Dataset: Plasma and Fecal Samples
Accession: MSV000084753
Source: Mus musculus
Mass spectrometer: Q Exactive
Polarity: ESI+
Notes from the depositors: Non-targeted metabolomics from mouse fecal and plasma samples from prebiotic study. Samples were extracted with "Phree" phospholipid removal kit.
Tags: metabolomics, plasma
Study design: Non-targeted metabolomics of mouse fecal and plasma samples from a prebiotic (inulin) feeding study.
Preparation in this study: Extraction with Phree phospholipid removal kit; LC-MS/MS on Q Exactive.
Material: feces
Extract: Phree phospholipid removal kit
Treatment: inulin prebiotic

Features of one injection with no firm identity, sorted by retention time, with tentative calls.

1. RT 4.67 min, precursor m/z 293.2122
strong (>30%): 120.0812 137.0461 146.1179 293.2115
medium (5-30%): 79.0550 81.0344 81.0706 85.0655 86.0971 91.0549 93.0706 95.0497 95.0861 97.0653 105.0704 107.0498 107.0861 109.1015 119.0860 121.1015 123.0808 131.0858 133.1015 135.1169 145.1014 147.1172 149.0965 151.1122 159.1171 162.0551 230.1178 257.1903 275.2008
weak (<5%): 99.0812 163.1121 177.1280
Small ions: 159.1171 C12H15+, 151.1122 C10H15O+, 149.0965 C10H13O+, 147.1172 C11H15+, 145.1014 C11H13+, 135.1169 C10H15+, 133.1015 C10H13+, 131.0858 C10H11+, 123.0808 C8H11O+, 121.1015 C9H13+, 119.0860 C9H11+, 109.1015 C8H13+, 107.0861 C8H11+, 107.0498 C7H7O+, 105.0704 C8H9+, 97.0653 C6H9O+, 95.0861 C7H11+, 95.0497 C6H7O+, 93.0706 C7H9+, 91.0549 C7H7+, 86.0971 C5H12N+, 85.0655 C5H9O+, 81.0706 C6H9+, 81.0344 C5H5O+, 79.0550 C6H7+. Often a marker: 86.0971 (leucine or isoleucine immonium); isomers are possible. No confident formula. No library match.

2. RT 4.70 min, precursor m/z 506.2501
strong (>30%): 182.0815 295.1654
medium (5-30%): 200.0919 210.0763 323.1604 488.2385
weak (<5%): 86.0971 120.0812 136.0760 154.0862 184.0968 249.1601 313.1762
Ion C25H36N3O8+, likely [M+H]+ of C25H35N3O8; structure open.
Peak formulas, by exact mass: 154.0862 C8H12NO2+ | 182.0815 C9H12NO3+ | 200.0919 C9H14NO4+ | 210.0763 C10H12NO4+ | 295.1654 C15H23N2O4+ | 323.1604 C16H23N2O5+ | 488.2385 C25H34N3O7+ (H2O lost)

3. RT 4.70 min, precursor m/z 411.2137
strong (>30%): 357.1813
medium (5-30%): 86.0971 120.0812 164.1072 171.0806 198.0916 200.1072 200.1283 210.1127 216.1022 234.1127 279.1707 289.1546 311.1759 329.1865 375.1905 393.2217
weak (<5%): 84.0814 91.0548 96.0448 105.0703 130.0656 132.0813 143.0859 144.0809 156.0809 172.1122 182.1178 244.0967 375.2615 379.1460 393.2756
Ion C20H31N2O7+, likely [M+H]+ of C20H30N2O7; structure open. This scan alone may not settle the call.
Peak formulas, by exact mass: 86.0971 C5H12N+ | 91.0548 C7H7+ | 120.0812 C8H10N+ | 130.0656 C9H8N+ | 164.1072 C10H14NO+ | 171.0806 C12H11O+ | 172.1122 C12H14N+ | 182.1178 C10H16NO2+ | 198.0916 C13H12NO+ | 200.1072 C13H14NO+ | 200.1283 C10H18NO3+ | 210.1127 C11H16NO3+ | 216.1022 C13H14NO2+ | 234.1127 C13H16NO3+ | 279.1707 C15H23N2O3+ | 289.1546 C16H21N2O3+ | 311.1759 C19H23N2O2+ | 329.1865 C19H25N2O3+ (CH6O4 lost) | 357.1813 C20H25N2O4+ (3 H2O lost)

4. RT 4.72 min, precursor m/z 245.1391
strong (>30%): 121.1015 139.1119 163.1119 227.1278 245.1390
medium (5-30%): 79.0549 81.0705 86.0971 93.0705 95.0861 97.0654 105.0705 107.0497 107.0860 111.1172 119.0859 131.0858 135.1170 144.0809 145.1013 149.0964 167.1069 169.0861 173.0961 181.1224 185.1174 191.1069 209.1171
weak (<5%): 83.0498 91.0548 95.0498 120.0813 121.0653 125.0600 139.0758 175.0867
Precursor loses H2O to 227.1278, 3 H2O to 191.1069, C2H4O2 to 185.1174, CH2O2 + H2O to 181.1224. Small ions: 144.0809 C10H10N+, 139.1119 C9H15O+, 135.1170 C10H15+, 125.0600 C7H9O2+, 121.1015 C9H13+, 120.0813 C8H10N+, 111.1172 C8H15+, 107.0860 C8H11+, 97.0654 C6H9O+, 95.0861 C7H11+, 95.0498 C6H7O+, 93.0705 C7H9+, 86.0971 C5H12N+, 83.0498 C5H7O+, 81.0705 C6H9+, 79.0549 C6H7+. Often a marker: 86.0971 (leucine or isoleucine immonium); isomers are possible. No confident formula. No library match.

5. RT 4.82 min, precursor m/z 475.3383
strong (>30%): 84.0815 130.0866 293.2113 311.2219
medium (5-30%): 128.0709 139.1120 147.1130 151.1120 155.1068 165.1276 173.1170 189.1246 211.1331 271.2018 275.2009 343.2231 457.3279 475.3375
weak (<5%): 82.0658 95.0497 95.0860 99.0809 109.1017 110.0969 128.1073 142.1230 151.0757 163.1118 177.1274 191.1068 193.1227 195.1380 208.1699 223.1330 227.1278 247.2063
Ion formula probably C24H47N2O7+.
Peak formulas, by exact mass: 84.0815 C5H10N+ | 109.1017 C8H13+ | 128.0709 C6H10NO2+ | 128.1073 C7H14NO+ | 130.0866 C6H12NO2+ | 139.1120 C9H15O+ | 147.1130 C6H15N2O2+ | 151.1120 C10H15O+ | 155.1068 C9H15O2+ | 165.1276 C11H17O+ | 173.1170 C9H17O3+ | 189.1246 C8H17N2O3+ | 193.1227 C12H17O2+ | 211.1331 C12H19O3+ | 223.1330 C13H19O3+ | 271.2018 C14H27N2O3+ | 311.2219 C18H31O4+ | 343.2231 C17H31N2O5+ | 457.3279 C24H45N2O6+ (H2O lost) | 475.3375 precursor

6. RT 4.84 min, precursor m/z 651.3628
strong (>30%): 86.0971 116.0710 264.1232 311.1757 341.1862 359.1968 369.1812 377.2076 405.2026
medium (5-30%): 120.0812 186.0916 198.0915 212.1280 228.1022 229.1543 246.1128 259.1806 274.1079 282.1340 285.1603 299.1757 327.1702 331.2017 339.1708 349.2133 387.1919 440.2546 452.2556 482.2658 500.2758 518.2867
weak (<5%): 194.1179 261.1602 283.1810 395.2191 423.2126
Ion C32H51N4O10+, likely [M+H]+ of C32H50N4O10; structure open.
Peak formulas, by exact mass: 86.0971 C5H12N+ | 116.0710 C5H10NO2+ | 120.0812 C8H10N+ | 186.0916 C12H12NO+ | 194.1179 C11H16NO2+ | 198.0915 C13H12NO+ | 212.1280 C11H18NO3+ | 228.1022 C14H14NO2+ | 229.1543 C11H21N2O3+ | 246.1128 C14H16NO3+ | 259.1806 C16H23N2O+ | 264.1232 C14H18NO4+ | 274.1079 C15H16NO4+ | 282.1340 C14H20NO5+ | 285.1603 C17H21N2O2+ | 299.1757 C18H23N2O2+ | 311.1757 C19H23N2O2+ | 327.1702 C19H23N2O3+ | 331.2017 C19H27N2O3+ | 339.1708 C20H23N2O3+ | 341.1862 C20H25N2O3+ | 349.2133 C19H29N2O4+ | 359.1968 C20H27N2O4+ | 369.1812 C21H25N2O4+ | 377.2076 C20H29N2O5+ | 387.1919 C21H27N2O5+ | 395.2191 C20H31N2O6+ | 405.2026 C21H29N2O6+ | 423.2126 C21H31N2O7+ | 440.2546 C25H34N3O4+ | 482.2658 C29H38O6+• | 500.2758 C27H38N3O6+ | 518.2867 C27H40N3O7+

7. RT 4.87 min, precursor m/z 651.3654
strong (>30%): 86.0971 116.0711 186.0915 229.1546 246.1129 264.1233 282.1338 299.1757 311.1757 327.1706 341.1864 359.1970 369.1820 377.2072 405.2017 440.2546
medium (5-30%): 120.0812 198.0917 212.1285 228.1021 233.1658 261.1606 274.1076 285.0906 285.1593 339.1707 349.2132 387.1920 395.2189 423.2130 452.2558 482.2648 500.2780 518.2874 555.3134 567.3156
Small ions: 120.0812 C8H10N+, 116.0711 C5H10NO2+, 86.0971 C5H12N+. Often a marker: 86.0971 (leucine or isoleucine immonium); isomers are possible. Ranked ion formulas (unconfirmed): C37H51N2O8+ 0.14. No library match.

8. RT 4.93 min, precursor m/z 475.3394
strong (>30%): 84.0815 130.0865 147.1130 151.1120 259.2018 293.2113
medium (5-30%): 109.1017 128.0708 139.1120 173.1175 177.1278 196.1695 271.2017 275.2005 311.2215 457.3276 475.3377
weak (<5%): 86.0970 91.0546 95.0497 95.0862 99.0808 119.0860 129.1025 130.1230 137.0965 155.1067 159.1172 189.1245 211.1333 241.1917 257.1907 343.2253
Ion formula probably C24H47N2O7+.
Peak formulas, by exact mass: 84.0815 C5H10N+ | 99.0808 C6H11O+ | 109.1017 C8H13+ | 128.0708 C6H10NO2+ | 130.0865 C6H12NO2+ | 139.1120 C9H15O+ | 147.1130 C6H15N2O2+ | 151.1120 C10H15O+ | 155.1067 C9H15O2+ | 173.1175 C9H17O3+ | 177.1278 C12H17O+ | 196.1695 C12H22NO+ | 259.2018 C13H27N2O3+ | 271.2017 C14H27N2O3+ | 311.2215 C18H31O4+ | 457.3276 C24H45N2O6+ (H2O lost) | 475.3377 precursor

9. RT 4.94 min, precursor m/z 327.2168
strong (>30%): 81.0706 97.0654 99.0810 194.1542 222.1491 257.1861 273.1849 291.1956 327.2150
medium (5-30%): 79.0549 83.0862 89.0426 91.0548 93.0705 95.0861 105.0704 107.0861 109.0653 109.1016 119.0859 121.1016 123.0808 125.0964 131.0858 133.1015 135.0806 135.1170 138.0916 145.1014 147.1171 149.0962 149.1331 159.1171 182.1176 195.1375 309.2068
Ion C18H31O5+, likely [M+H]+ of C18H30O5; structure open.
Peak formulas, by exact mass: 79.0549 C6H7+ | 81.0706 C6H9+ | 83.0862 C6H11+ | 91.0548 C7H7+ | 93.0705 C7H9+ | 95.0861 C7H11+ | 97.0654 C6H9O+ | 99.0810 C6H11O+ | 105.0704 C8H9+ | 107.0861 C8H11+ | 109.0653 C7H9O+ | 109.1016 C8H13+ | 119.0859 C9H11+ | 121.1016 C9H13+ | 123.0808 C8H11O+ | 125.0964 C8H13O+ | 131.0858 C10H11+ | 133.1015 C10H13+ | 135.0806 C9H11O+ | 135.1170 C10H15+ | 145.1014 C11H13+ | 147.1171 C11H15+ | 149.0962 C10H13O+ | 149.1331 C11H17+ | 159.1171 C12H15+ | 195.1375 C12H19O2+ | 273.1849 C18H25O2+ (3 H2O lost) | 291.1956 C18H27O3+ (2 H2O lost) | 309.2068 C18H29O4+ (H2O lost) | 327.2150 precursor

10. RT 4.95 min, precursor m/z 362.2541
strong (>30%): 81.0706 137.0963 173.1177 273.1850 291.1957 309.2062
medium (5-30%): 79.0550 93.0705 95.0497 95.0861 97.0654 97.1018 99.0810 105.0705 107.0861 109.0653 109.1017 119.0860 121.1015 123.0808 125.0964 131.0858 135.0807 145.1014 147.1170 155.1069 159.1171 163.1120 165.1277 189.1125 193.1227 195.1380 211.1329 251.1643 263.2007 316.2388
[M+NH4]+ of C18H32O6; a weak lead is delta14-9-PhytoF, CCC(O)C=CC(O)C1CC(O)C(CCCCCCCC(=O)O)O1 or something close to it.
Chance of each structure for C18H32O6 [M+NH4]+: delta14-10-PhytoF, CCC(O)C=CC1OC(C(O)CCCCCCCC(=O)O)CC1O (13%) | delta14-9-PhytoF, CCC(O)C=CC(O)C1CC(O)C(CCCCCCCC(=O)O)O1 (9%) | delta10-13-PhytoF, CCC1OC(C(O)C=CC(O)CCCCCCCC(=O)O)CC1O (4%) | FA 18:2+4O, CCC(O)C1CC(O)C(C=CC(O)CCCCCCCC(=O)O)O1 (4%) | something else (70%)
Peak formulas, by exact mass: 79.0550 C6H7+ | 81.0706 C6H9+ | 93.0705 C7H9+ | 95.0497 C6H7O+ | 95.0861 C7H11+ | 97.0654 C6H9O+ | 97.1018 C7H13+ | 99.0810 C6H11O+ | 105.0705 C8H9+ | 107.0861 C8H11+ | 109.0653 C7H9O+ | 109.1017 C8H13+ | 119.0860 C9H11+ | 121.1015 C9H13+ | 123.0808 C8H11O+ | 125.0964 C8H13O+ | 131.0858 C10H11+ | 135.0807 C9H11O+ | 137.0963 C9H13O+ | 145.1014 C11H13+ | 147.1170 C11H15+ | 155.1069 C9H15O2+ | 159.1171 C12H15+ | 163.1120 C11H15O+ | 165.1277 C11H17O+ | 173.1177 C9H17O3+ | 189.1125 C9H17O4+ | 193.1227 C12H17O2+ | 195.1380 C12H19O2+ | 251.1643 C15H23O3+ | 263.2007 C17H27O2+ (CH9NO4 lost) | 273.1850 C18H25O2+ (H11NO4 lost) | 291.1957 C18H27O3+ (H9NO3 lost) | 309.2062 C18H29O4+ (2 H2O + NH3 lost)

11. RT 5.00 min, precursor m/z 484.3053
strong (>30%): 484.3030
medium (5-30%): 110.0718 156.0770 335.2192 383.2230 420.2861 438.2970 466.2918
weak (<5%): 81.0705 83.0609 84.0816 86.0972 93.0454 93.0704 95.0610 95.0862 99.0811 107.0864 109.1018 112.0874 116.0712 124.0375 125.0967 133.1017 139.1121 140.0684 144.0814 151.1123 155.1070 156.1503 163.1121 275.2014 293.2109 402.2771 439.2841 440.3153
Small ions: 156.0770 C6H10N3O2+, 139.1121 C9H15O+, 112.0874 C5H10N3+, 110.0718 C5H8N3+, 95.0610 C5H7N2+, 84.0816 C5H10N+, 83.0609 C4H7N2+, 81.0705 C6H9+. Often a marker: 110.0718 (histidine immonium); isomers are possible. No confident formula. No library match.

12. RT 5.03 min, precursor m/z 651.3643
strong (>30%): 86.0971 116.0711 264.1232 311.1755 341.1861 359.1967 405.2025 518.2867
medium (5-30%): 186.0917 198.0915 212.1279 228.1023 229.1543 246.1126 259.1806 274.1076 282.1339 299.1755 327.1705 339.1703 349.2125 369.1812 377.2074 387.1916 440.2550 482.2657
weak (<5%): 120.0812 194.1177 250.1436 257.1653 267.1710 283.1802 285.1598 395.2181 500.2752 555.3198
Ion C32H51N4O10+, likely [M+H]+ of C32H50N4O10; structure open.
Peak formulas, by exact mass: 86.0971 C5H12N+ | 116.0711 C5H10NO2+ | 120.0812 C8H10N+ | 186.0917 C12H12NO+ | 194.1177 C11H16NO2+ | 198.0915 C13H12NO+ | 212.1279 C11H18NO3+ | 228.1023 C14H14NO2+ | 229.1543 C11H21N2O3+ | 246.1126 C14H16NO3+ | 250.1436 C14H20NO3+ | 259.1806 C16H23N2O+ | 264.1232 C14H18NO4+ | 267.1710 C14H23N2O3+ | 274.1076 C15H16NO4+ | 282.1339 C14H20NO5+ | 283.1802 C18H23N2O+ | 285.1598 C17H21N2O2+ | 299.1755 C18H23N2O2+ | 311.1755 C19H23N2O2+ | 327.1705 C19H23N2O3+ | 339.1703 C20H23N2O3+ | 341.1861 C20H25N2O3+ | 349.2125 C19H29N2O4+ | 359.1967 C20H27N2O4+ | 369.1812 C21H25N2O4+ | 377.2074 C20H29N2O5+ | 387.1916 C21H27N2O5+ | 405.2025 C21H29N2O6+ | 440.2550 C25H34N3O4+ | 482.2657 C29H38O6+• | 500.2752 C27H38N3O6+ | 518.2867 C27H40N3O7+

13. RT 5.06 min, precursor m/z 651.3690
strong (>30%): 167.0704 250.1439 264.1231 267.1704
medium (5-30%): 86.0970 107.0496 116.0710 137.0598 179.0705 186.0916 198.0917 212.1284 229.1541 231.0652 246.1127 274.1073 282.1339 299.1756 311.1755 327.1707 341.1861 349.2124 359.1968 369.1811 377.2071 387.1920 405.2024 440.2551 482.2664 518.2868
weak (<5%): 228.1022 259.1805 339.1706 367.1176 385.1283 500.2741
Small ions: 116.0710 C5H10NO2+, 107.0496 C7H7O+, 86.0970 C5H12N+. Often a marker: 86.0970 (leucine or isoleucine immonium); isomers are possible. No confident formula. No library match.

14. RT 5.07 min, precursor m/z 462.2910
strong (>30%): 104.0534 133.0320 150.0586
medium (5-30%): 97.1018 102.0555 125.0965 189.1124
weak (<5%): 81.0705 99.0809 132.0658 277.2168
Ion formula probably C23H44NO6S+.
Peak formulas, by exact mass: 97.1018 C7H13+ | 102.0555 C4H8NO2+ | 104.0534 C4H10NS+ | 125.0965 C8H13O+ | 133.0320 C5H9O2S+ | 150.0586 C5H12NO2S+ | 189.1124 C9H17O4+

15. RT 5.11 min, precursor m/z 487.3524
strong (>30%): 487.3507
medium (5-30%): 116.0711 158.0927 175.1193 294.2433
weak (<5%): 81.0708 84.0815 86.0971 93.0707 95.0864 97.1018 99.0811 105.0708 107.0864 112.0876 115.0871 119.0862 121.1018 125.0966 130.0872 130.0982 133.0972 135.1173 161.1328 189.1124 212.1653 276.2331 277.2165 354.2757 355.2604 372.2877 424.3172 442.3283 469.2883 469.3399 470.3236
Small ions: 161.1328 C12H17+, 158.0927 C6H12N3O2+, 133.0972 C5H13N2O2+, 130.0872 C6H12NO2+, 125.0966 C8H13O+, 121.1018 C9H13+, 116.0711 C5H10NO2+, 115.0871 C5H11N2O+, 107.0864 C8H11+, 105.0708 C8H9+, 99.0811 C6H11O+, 97.1018 C7H13+, 95.0864 C7H11+, 93.0707 C7H9+, 86.0971 C5H12N+, 84.0815 C5H10N+. Often a marker: 84.0815 (lysine or pipecolate immonium); isomers are possible. No confident formula. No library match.
